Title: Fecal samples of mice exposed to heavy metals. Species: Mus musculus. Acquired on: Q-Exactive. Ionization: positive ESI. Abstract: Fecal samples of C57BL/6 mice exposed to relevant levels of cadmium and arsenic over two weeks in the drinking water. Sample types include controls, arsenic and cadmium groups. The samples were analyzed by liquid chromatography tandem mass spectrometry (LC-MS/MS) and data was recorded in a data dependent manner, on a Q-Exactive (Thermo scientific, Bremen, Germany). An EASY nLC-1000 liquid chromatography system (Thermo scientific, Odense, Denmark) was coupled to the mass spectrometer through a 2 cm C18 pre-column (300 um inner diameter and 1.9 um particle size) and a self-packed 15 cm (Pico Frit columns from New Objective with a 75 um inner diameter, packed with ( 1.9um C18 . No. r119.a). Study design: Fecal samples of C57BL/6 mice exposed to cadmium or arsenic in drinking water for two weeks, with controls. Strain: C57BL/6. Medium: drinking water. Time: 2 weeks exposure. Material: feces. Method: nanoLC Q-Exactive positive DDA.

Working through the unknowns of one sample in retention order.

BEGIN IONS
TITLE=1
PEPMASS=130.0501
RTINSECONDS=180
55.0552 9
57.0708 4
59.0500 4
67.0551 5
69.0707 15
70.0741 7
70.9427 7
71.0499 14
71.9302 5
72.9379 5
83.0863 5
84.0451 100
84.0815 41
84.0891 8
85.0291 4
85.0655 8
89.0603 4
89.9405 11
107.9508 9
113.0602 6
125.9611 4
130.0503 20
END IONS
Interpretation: Likely formula C5H7NO3 ([M+H]+, ion C5H8NO3+).
Peaks: m/z 55.0552 C4H7+; m/z 71.0499 C4H7O+; m/z 84.0451 C4H6NO+; m/z 85.0291 C4H5O2+; m/z 130.0503 precursor
Chance of each structure: glutamic acid, NC(CCC(=O)O)C(=O)O as [M+H-H2O]+, p=0.09; Pyroglutamic acid, O=C1CCC(C(=O)O)N1 as [M+H]+, p=0.07; 4-Oxoproline, O=C1CNC(C(=O)O)C1 as [M+H]+, p=0.03; something else, p=0.81

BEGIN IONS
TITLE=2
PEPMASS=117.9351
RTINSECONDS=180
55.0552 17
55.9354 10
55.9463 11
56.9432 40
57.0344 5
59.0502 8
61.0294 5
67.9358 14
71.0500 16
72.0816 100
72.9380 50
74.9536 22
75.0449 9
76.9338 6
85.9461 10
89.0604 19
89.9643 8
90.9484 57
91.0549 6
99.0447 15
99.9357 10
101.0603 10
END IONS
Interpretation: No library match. Formula: undetermined.

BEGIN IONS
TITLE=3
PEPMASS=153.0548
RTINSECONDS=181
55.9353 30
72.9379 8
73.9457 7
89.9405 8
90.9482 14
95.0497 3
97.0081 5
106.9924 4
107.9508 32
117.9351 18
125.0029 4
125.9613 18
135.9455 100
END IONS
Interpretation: The ion is C8H9O3+. Another ion of the same compound would help confirm this. Some main peaks are unassigned, so the spectrum may be mixed.
